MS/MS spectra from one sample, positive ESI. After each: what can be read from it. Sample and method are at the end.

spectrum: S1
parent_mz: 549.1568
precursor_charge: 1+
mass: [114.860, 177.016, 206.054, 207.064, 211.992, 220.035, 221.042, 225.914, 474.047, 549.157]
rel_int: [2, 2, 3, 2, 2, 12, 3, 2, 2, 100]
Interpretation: Ion formula probably C24H30NaO13+. It comes off at 206 s.
Structure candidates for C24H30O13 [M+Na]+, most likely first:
- 0.07 COc1cc(C(=O)OCC2OC(Oc3cc(OC)c(OC)c(OC)c3)C(O)C(O)C2O)cc(OC)c1O
- 0.05 COc1cc(OC)c(OC2OC(COC(=O)c3cc(OC)c(O)c(OC)c3)C(O)C(O)C2O)c(OC)c1 (in silico)
- 0.88 not listed
Assigned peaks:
- m/z 549.157 precursor
- m/z 221.042 C9H10NaO5+
- m/z 220.035 C9H9NaO5+•
- m/z 211.992 C6H5NaO7+•
- m/z 207.064 C11H11O4+
- m/z 177.016 C7H6NaO4+

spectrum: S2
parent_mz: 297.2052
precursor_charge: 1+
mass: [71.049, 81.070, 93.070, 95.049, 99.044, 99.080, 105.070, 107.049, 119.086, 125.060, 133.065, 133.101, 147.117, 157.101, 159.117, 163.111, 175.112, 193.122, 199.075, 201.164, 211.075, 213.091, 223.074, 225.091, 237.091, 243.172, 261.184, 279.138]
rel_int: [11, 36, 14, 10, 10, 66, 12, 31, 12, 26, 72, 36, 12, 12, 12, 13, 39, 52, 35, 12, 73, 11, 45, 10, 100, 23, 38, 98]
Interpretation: Precursor loses 2 H2O to 261.184. Small ions: 163.111 C11H15O+, 147.117 C11H15+, 133.101 C10H13+, 125.060 C7H9O2+, 119.086 C9H11+, 107.049 C7H7O+, 105.070 C8H9+, 99.080 C6H11O+, 99.044 C5H7O2+, 95.049 C6H7O+, 93.070 C7H9+, 81.070 C6H9+, 71.049 C4H7O+. Formula: undetermined. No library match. It comes off at 207 s.

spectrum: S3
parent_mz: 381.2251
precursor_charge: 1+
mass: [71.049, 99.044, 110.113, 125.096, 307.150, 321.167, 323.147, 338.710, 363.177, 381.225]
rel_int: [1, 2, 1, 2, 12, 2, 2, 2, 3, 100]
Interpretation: Small ions: 125.096 C8H13O+, 99.044 C5H7O2+, 71.049 C4H7O+. Formula: undetermined. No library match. It comes off at 207 s.

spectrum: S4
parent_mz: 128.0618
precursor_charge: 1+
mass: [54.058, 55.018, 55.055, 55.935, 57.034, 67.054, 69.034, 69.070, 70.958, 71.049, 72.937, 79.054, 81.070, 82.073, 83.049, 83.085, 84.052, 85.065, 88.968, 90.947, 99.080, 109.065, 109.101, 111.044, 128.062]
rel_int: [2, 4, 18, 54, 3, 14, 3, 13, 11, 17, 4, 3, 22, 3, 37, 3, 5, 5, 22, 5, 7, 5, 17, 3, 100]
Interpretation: Reads as inorganic or metal-containing ion. This scan alone may not settle the call. It comes off at 208 s.

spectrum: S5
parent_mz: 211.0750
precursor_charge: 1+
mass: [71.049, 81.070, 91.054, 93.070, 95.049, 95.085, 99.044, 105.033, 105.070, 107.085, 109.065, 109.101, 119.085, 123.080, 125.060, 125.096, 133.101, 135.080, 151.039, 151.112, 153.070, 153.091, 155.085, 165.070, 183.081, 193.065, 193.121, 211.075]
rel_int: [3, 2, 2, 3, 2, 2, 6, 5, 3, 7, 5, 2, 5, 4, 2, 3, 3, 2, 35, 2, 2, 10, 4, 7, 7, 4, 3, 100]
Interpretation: Ion formula probably C14H11O2+. It comes off at 208 s.

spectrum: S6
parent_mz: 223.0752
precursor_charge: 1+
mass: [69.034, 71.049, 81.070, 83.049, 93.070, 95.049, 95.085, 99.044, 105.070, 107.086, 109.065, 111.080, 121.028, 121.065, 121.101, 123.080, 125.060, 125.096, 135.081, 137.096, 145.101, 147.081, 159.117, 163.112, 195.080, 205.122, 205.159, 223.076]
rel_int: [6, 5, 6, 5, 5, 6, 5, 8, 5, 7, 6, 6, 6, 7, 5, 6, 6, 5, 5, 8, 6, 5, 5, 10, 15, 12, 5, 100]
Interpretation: Likely formula C15H10O2 ([M+H]+, ion C15H11O2+). It comes off at 208 s.

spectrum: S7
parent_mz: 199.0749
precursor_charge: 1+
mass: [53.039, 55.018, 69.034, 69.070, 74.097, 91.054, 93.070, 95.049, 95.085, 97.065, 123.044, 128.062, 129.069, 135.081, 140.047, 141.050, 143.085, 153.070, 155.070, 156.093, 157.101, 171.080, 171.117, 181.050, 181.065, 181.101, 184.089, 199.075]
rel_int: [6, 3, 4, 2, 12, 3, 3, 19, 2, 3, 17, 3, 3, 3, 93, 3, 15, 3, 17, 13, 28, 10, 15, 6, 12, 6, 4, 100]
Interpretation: Ion formula probably C13H11O2+. This spectrum alone may not be enough to confirm it. It comes off at 209 s.

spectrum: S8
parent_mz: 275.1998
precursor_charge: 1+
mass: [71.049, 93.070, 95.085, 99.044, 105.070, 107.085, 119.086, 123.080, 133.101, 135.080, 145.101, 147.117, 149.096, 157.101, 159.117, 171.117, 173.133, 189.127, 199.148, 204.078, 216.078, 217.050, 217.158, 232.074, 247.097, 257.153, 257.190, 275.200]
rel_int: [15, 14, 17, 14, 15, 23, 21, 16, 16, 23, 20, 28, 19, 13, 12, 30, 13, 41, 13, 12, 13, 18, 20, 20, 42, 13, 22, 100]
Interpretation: Ion formula C18H27O2+; adduct and structure open. It comes off at 209 s.
Assigned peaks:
- m/z 275.200 precursor
- m/z 257.190 C18H25O+
- m/z 217.158 C15H21O+
- m/z 199.148 C15H19+
- m/z 189.127 C13H17O+
- m/z 173.133 C13H17+
- m/z 171.117 C13H15+
- m/z 159.117 C12H15+
- m/z 157.101 C12H13+
- m/z 149.096 C10H13O+
- m/z 147.117 C11H15+
- m/z 145.101 C11H13+
- m/z 135.080 C9H11O+
- m/z 133.101 C10H13+
- m/z 123.080 C8H11O+
- m/z 119.086 C9H11+
- m/z 107.085 C8H11+
- m/z 105.070 C8H9+
- m/z 99.044 C5H7O2+
- m/z 95.085 C7H11+
- m/z 93.070 C7H9+
- m/z 71.049 C4H7O+

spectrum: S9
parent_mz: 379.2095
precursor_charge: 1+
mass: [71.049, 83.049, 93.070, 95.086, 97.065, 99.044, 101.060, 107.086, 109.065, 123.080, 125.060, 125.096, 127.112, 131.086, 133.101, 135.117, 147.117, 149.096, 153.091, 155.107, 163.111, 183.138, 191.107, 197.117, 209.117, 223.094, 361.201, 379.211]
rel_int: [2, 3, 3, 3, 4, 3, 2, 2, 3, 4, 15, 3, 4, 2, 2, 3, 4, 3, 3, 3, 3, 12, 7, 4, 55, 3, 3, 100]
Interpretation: Small ions: 163.111 C11H15O+, 155.107 C9H15O2+, 149.096 C10H13O+, 147.117 C11H15+, 135.117 C10H15+, 125.096 C8H13O+, 125.060 C7H9O2+, 123.080 C8H11O+, 97.065 C6H9O+, 95.086 C7H11+, 83.049 C5H7O+. Formula: undetermined. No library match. It comes off at 209 s.

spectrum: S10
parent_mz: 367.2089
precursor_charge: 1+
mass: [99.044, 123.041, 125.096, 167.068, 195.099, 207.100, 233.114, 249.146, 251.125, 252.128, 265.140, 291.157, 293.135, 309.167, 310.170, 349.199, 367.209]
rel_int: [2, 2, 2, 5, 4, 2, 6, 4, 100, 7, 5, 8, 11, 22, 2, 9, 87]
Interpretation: Likely formula C18H32O6 ([M+Na]+, ion C18H32NaO6+). It comes off at 211 s.
Assigned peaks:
- m/z 367.209 precursor
- m/z 349.199 C18H30NaO5+
- m/z 309.167 C15H26NaO5+
- m/z 293.135 C14H22NaO5+
- m/z 291.157 C15H24NaO4+
- m/z 265.140 C13H22NaO4+
- m/z 251.125 C12H20NaO4+
- m/z 249.146 C13H22NaO3+
- m/z 233.114 C12H18NaO3+
- m/z 167.068 C7H12NaO3+

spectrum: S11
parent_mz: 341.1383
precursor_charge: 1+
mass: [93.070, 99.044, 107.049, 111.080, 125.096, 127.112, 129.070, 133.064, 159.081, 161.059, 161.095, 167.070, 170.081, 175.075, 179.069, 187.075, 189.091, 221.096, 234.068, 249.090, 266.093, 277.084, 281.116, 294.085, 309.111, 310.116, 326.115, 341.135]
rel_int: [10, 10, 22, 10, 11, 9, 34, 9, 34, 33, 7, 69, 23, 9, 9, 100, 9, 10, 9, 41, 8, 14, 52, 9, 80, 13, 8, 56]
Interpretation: Precursor loses CH4O to 309.111. Candidate ion formulas, none certain: C20H21O5+ (score 0.81, explains 88%). Under C20H21O5+: fragments: 309.111 C19H17O4+, 281.116 C18H17O3+, 249.090 C17H13O2+, 221.096 C16H13O+, 189.091 C12H13O2+, 187.075 C12H11O2+, 179.069 C10H11O3+, 175.075 C11H11O2+, 167.070 C9H11O3+, 161.095 C11H13O+, 161.059 C10H9O2+, 159.081 C11H11O+, 133.064 C9H9O+, 129.070 C10H9+, 127.112 C8H15O+, 125.096 C8H13O+, 111.080 C7H11O+, 107.049 C7H7O+, 99.044 C5H7O2+, 93.070 C7H9+. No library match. It comes off at 213 s.

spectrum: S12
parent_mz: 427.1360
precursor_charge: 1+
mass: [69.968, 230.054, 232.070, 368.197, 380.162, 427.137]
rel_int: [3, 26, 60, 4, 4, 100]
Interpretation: Ion formula probably C21H24NaO8+. It comes off at 214 s.
Structure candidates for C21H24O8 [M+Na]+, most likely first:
- 0.14 COc1cc(C(=O)C(CO)Oc2c(OC)cc(C=CCO)cc2OC)ccc1O
- 0.86 not listed
Assigned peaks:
- m/z 427.137 precursor
- m/z 232.070 C11H13NaO4+•
- m/z 230.054 C11H11NaO4+•

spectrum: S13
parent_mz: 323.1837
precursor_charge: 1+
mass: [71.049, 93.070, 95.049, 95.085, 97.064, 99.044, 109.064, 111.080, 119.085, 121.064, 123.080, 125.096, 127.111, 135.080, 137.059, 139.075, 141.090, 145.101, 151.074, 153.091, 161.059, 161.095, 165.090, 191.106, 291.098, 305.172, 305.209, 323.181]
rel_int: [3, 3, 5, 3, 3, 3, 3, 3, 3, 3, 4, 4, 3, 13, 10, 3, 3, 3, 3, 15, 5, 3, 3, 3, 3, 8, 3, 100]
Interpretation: Small ions: 145.101 C11H13+, 141.090 C8H13O2+, 125.096 C8H13O+, 123.080 C8H11O+, 121.064 C8H9O+, 119.085 C9H11+, 111.080 C7H11O+, 99.044 C5H7O2+, 97.064 C6H9O+, 95.085 C7H11+, 95.049 C6H7O+, 93.070 C7H9+, 71.049 C4H7O+. Formula: undetermined. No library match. It comes off at 215 s.

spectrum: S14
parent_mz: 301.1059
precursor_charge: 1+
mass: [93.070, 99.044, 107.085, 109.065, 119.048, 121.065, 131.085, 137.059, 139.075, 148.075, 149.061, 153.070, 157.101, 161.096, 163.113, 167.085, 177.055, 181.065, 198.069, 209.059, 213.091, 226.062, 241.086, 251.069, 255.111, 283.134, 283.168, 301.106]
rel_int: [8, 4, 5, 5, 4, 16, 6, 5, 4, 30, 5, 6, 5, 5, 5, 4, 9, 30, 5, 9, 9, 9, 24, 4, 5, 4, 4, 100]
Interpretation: Ion formula probably C17H17O5+. This scan alone may not settle the call. It comes off at 216 s.
Structure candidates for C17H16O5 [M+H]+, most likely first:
- 0.12 methyl 2-(5-formyl-2-methoxyphenoxy)-2-phenylacetate, COC(=O)C(Oc1cc(C=O)ccc1OC)c1ccccc1
- 0.88 not listed
Assigned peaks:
- m/z 301.106 precursor
- m/z 241.086 C15H13O3+
- m/z 226.062 C14H10O3+•
- m/z 213.091 C14H13O2+
- m/z 209.059 C14H9O2+
- m/z 181.065 C13H9O+
- m/z 177.055 C10H9O3+
- m/z 167.085 C13H11+
- m/z 161.096 C11H13O+
- m/z 157.101 C12H13+
- m/z 153.070 C12H9+
- m/z 149.061 C9H9O2+
- m/z 139.075 C8H11O2+
- m/z 137.059 C8H9O2+
- m/z 131.085 C10H11+
- m/z 121.065 C8H9O+
- m/z 119.048 C8H7O+
- m/z 109.065 C7H9O+
- m/z 107.085 C8H11+
- m/z 99.044 C5H7O2+
- m/z 93.070 C7H9+

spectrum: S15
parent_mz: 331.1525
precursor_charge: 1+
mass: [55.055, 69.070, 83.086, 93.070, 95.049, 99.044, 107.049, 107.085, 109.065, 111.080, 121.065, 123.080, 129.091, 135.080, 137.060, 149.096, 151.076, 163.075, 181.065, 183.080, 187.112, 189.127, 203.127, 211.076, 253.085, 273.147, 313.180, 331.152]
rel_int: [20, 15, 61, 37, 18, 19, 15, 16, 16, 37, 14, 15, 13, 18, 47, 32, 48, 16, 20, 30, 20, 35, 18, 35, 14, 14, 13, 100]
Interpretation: Ion formula probably C19H23O5+. It comes off at 216 s.
Assigned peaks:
- m/z 331.152 precursor
- m/z 253.085 C16H13O3+
- m/z 211.076 C14H11O2+
- m/z 189.127 C13H17O+
- m/z 187.112 C13H15O+
- m/z 183.080 C13H11O+
- m/z 181.065 C13H9O+
- m/z 163.075 C10H11O2+
- m/z 151.076 C9H11O2+
- m/z 149.096 C10H13O+
- m/z 137.060 C8H9O2+
- m/z 135.080 C9H11O+
- m/z 129.091 C7H13O2+
- m/z 123.080 C8H11O+
- m/z 121.065 C8H9O+
- m/z 111.080 C7H11O+
- m/z 109.065 C7H9O+
- m/z 107.085 C8H11+
- m/z 107.049 C7H7O+
- m/z 99.044 C5H7O2+
- m/z 95.049 C6H7O+
- m/z 93.070 C7H9+
- m/z 83.086 C6H11+
- m/z 69.070 C5H9+
- m/z 55.055 C4H7+

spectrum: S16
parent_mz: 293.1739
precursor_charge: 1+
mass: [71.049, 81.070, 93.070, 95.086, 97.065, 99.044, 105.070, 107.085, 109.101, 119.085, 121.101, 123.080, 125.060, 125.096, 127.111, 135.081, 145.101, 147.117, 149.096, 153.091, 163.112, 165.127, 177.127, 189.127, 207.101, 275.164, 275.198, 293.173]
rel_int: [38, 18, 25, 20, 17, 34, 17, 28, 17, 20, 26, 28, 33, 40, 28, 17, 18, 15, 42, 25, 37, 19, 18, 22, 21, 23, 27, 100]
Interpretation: Ion formula C17H25O4+; adduct and structure open. This scan alone may not settle the call. It comes off at 216 s.
Assigned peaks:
- m/z 293.173 precursor
- m/z 275.164 C17H23O3+
- m/z 207.101 C12H15O3+
- m/z 189.127 C13H17O+
- m/z 177.127 C12H17O+
- m/z 165.127 C11H17O+
- m/z 163.112 C11H15O+
- m/z 153.091 C9H13O2+
- m/z 149.096 C10H13O+
- m/z 147.117 C11H15+
- m/z 145.101 C11H13+
- m/z 135.081 C9H11O+
- m/z 127.111 C8H15O+
- m/z 125.096 C8H13O+
- m/z 125.060 C7H9O2+
- m/z 123.080 C8H11O+
- m/z 121.101 C9H13+
- m/z 119.085 C9H11+
- m/z 109.101 C8H13+
- m/z 107.085 C8H11+
- m/z 105.070 C8H9+
- m/z 99.044 C5H7O2+
- m/z 97.065 C6H9O+
- m/z 95.086 C7H11+
- m/z 93.070 C7H9+
- m/z 81.070 C6H9+
- m/z 71.049 C4H7O+

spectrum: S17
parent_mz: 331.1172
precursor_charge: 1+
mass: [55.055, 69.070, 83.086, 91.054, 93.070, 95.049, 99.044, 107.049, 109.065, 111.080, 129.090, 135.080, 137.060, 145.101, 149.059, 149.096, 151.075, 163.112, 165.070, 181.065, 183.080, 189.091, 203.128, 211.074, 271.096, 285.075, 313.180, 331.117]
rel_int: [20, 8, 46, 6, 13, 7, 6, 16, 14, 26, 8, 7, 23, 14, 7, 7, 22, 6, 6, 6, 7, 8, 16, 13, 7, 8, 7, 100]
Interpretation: Ion formula probably C18H19O6+. It comes off at 217 s.
Assigned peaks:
- m/z 331.117 precursor
- m/z 285.075 C16H13O5+
- m/z 271.096 C16H15O4+
- m/z 211.074 C14H11O2+
- m/z 189.091 C12H13O2+
- m/z 183.080 C13H11O+
- m/z 181.065 C13H9O+
- m/z 165.070 C13H9+
- m/z 163.112 C11H15O+
- m/z 151.075 C9H11O2+
- m/z 149.096 C10H13O+
- m/z 149.059 C9H9O2+
- m/z 145.101 C11H13+
- m/z 137.060 C8H9O2+
- m/z 135.080 C9H11O+
- m/z 129.090 C7H13O2+
- m/z 111.080 C7H11O+
- m/z 109.065 C7H9O+
- m/z 107.049 C7H7O+
- m/z 99.044 C5H7O2+
- m/z 95.049 C6H7O+
- m/z 93.070 C7H9+
- m/z 91.054 C7H7+
- m/z 83.086 C6H11+
- m/z 69.070 C5H9+
- m/z 55.055 C4H7+

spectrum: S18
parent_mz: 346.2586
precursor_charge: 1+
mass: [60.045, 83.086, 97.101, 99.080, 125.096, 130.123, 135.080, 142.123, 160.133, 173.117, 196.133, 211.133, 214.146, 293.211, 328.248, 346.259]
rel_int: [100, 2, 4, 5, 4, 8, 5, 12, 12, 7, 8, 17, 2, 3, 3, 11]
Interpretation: Likely formula C18H35NO5 ([M+H]+, ion C18H36NO5+). This scan alone may not settle the call. It comes off at 217 s.
Assigned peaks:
- m/z 346.259 precursor
- m/z 173.117 C9H17O3+
- m/z 160.133 C8H18NO2+
- m/z 142.123 C8H16NO+
- m/z 135.080 C9H11O+
- m/z 130.123 C7H16NO+
- m/z 125.096 C8H13O+
- m/z 99.080 C6H11O+
- m/z 97.101 C7H13+
- m/z 60.045 C2H6NO+

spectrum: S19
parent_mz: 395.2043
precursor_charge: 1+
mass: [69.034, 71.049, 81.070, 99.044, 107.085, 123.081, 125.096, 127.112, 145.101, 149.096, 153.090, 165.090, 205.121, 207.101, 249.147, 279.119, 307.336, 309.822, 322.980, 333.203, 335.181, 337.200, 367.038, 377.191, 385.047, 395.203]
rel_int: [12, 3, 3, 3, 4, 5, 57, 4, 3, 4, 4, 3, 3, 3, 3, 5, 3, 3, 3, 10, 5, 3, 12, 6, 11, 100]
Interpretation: Small ions: 149.096 C10H13O+, 145.101 C11H13+, 127.112 C8H15O+, 125.096 C8H13O+, 123.081 C8H11O+, 107.085 C8H11+, 99.044 C5H7O2+, 81.070 C6H9+, 69.034 C4H5O+. Candidate ion formulas, none certain: C19H32NaO7+ (score 0.18, explains 59%). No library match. It comes off at 218 s.

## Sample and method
Organism or sample type: Homo sapiens
Instrument: Q Exactive
Preparation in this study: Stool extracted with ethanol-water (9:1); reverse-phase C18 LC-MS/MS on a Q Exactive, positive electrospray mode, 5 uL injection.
Treatment: sleep restriction/sleep loss
Material: stool
Time: visit 2
Extract: ethanol-water (9:1)
Method: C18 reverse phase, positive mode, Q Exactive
Dataset: ONR Primary - Stool
